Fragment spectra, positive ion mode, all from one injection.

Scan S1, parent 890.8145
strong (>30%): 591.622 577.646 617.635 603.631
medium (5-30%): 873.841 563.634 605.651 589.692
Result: Ion formula probably C56H108NO6+. Much of the strong signal is not assigned to this ion. RT = 4290 s

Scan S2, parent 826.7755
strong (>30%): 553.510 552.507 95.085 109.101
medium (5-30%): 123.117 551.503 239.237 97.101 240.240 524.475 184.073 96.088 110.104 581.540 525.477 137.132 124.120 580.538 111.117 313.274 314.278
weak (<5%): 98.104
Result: Small ions: 137.132 C10H17+, 123.117 C9H15+, 111.117 C8H15+, 109.101 C8H13+, 97.101 C7H13+, 95.085 C7H11+. RT = 4271 s

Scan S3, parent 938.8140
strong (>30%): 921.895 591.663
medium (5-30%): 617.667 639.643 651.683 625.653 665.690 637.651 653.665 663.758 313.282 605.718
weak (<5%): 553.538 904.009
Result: Ion formula probably C60H108NO6+. RT = 4254 s

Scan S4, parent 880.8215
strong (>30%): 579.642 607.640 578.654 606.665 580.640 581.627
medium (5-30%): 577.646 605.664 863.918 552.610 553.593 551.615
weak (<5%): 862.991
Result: Ion formula probably C55H108NO6+. The selected precursor is its M+2 isotope peak. Confidence 0.75. RT = 4309 s

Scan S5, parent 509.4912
strong (>30%): 509.492 [precursor] 211.205 [C14H27O+]
medium (5-30%): 95.085 [C7H11+] 109.101 [C8H13+] 269.247 [C17H33O2+] 97.101 [C7H13+] 123.116 [C9H15+] 111.117 [C8H15+] 229.215 [C14H29O2+] 137.132 [C10H17+] 99.116 [C7H15+]
weak (<5%): 127.148 [C9H19+] 113.132 [C8H17+] 450.984 281.281 239.234 166.022 365.332 445.983 375.212 156.164 152.141
Result: Ion formula probably C33H65O3+. A better scan would help confirm this. Confidence 0.78. RT = 4304 s

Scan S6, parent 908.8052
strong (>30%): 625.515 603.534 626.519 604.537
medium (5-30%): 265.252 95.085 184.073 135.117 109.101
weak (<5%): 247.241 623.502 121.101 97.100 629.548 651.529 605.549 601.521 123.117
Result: Ion formula probably C59H106NO5+. Another ion of the same compound would help confirm this. RT = 4281 s

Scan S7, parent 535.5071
strong (>30%): 97.101 [C7H13+] 111.117 [C8H15+] 95.085 [C7H11+] 109.101 [C8H13+] 121.101 [C9H13+]
medium (5-30%): 135.116 [C10H15+] 123.116 [C9H15+] 535.510 [precursor] 219.210 [C16H27+] 237.221 [C16H29O+] 149.133 [C11H17+] 137.132 [C10H17+] 296.332 107.085 [C8H11+] 125.132 [C9H17+] 177.164 [C13H21+] 295.263 [C19H35O2+] 93.070 [C7H9+] 163.147 [C12H19+] 357.429
weak (<5%): 171.153 308.876
Result: Ion formula probably C35H67O3+. Confidence 0.58. RT = 4264 s

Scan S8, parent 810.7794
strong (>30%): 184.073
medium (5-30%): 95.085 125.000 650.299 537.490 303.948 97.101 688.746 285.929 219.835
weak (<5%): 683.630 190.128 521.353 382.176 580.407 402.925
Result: Small ions: 97.101 C7H13+, 95.085 C7H11+. RT = 4305 s

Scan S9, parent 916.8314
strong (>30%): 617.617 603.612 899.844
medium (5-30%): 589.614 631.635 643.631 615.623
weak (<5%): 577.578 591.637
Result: Ion formula probably C58H110NO6+. A better scan would help confirm this. RT = 4300 s

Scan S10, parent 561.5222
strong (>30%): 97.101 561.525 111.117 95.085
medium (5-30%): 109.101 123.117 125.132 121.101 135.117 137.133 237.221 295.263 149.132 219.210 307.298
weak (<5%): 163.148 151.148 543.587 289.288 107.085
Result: Tentative formulas, best first: C37H69O3+ 0.89. Assuming C37H69O3+: peaks explained: 307.298 C21H39O+, 295.263 C19H35O2+, 237.221 C16H29O+, 219.210 C16H27+, 163.148 C12H19+, 151.148 C11H19+, 149.132 C11H17+, 137.133 C10H17+, 135.117 C10H15+, 125.132 C9H17+, 123.117 C9H15+, 121.101 C9H13+, 111.117 C8H15+, 109.101 C8H13+, 97.101 C7H13+, 95.085 C7H11+. RT = 4304 s

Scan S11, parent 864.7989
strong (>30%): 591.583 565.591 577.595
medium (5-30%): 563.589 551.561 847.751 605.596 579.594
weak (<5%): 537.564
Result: Ion formula probably C54H106NO6+. A better scan would help confirm this. RT = 4290 s

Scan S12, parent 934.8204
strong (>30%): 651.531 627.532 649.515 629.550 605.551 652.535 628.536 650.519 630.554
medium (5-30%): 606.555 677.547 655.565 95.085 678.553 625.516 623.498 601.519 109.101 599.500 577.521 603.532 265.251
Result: Ion formula probably C61H108NO5+. RT = 4292 s

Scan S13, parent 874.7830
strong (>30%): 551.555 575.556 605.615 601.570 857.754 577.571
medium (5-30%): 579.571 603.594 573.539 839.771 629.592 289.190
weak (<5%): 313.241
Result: Ion formula probably C55H104NO6+. RT = 4264 s

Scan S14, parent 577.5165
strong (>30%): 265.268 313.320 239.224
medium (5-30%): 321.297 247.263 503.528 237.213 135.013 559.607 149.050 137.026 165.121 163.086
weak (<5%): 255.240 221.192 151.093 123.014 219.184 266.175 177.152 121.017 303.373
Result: The ion is C37H69O4+. A better scan would help confirm this. RT = 4291 s

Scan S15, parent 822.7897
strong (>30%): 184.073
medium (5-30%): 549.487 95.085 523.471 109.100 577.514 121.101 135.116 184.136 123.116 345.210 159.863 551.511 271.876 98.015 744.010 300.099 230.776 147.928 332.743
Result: Small ions: 121.101 C9H13+, 95.085 C7H11+. RT = 4324 s

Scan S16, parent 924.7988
strong (>30%): 579.644 [C40H83O+]
medium (5-30%): 907.892 651.637 623.601 [C43H77NO+•] 577.645 311.258 [C19H35O3+]
weak (<5%): 293.254
Result: Ion formula probably C59H106NO6+. RT = 4253 s

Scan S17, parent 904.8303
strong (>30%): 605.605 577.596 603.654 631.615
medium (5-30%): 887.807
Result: The ion is C57H110NO6+. A better scan would help confirm this. RT = 4308 s

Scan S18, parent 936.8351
strong (>30%): 653.548 [C43H73O4+] 631.564 [C41H75O4+] 625.516 [C41H69O4+] 603.535 [C39H71O4+] 654.551 632.568
medium (5-30%): 626.521 604.540 629.553 651.530 95.085 [C7H11+] 679.560 265.253 627.528 630.546 [C40H72NO4+] 597.482 599.508 109.101 [C8H13+] 657.578 658.577 [C42H76NO4+] 605.554 598.486
Result: Ion formula probably C61H110NO5+. RT = 4321 s

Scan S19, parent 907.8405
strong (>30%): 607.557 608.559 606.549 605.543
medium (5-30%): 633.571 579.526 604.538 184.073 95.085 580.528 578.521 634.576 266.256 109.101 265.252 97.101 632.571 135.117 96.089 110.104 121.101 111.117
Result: Ion formula probably C56H111N2O6+. Another ion of the same compound would help confirm this. RT = 4313 s

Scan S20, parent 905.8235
strong (>30%): 605.541 606.544 [C38H72NO4+] 604.538
medium (5-30%): 266.256 95.085 [C7H11+] 265.252 [C18H33O+] 603.535 [C39H71O4+] 135.117 [C10H15+] 184.074 121.101 [C9H13+] 109.101 [C8H13+] 267.259 621.490 649.515 97.101 [C7H13+] 579.528 248.245 111.117 [C8H15+] 136.120 96.089
weak (<5%): 122.104 149.132 [C11H17+]
Result: Ion formula probably C56H109N2O6+. Another ion of the same compound would help confirm this. Confidence 0.54. RT = 4276 s

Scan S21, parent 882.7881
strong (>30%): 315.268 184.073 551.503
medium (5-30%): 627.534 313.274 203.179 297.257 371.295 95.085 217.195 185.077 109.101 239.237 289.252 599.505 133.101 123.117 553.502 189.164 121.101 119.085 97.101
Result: Small ions: 133.101 C10H13+, 123.117 C9H15+, 121.101 C9H13+, 119.085 C9H11+, 109.101 C8H13+, 97.101 C7H13+, 95.085 C7H11+. RT = 4259 s

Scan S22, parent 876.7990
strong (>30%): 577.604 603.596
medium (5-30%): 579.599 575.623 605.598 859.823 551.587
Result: The ion is C55H106NO6+. A better scan would help confirm this. RT = 4294 s

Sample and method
Organism or sample type: Homo sapiens
MS platform: LTQ Orbitrap Velos
Preparation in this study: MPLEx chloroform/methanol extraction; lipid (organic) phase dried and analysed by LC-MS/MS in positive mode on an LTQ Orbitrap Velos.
Material: Calu-3 2B4 cells
Treatment: MERS-CoV delta16 mutant infection
Time: 7 hours
Method: lipidomics, positive mode
Data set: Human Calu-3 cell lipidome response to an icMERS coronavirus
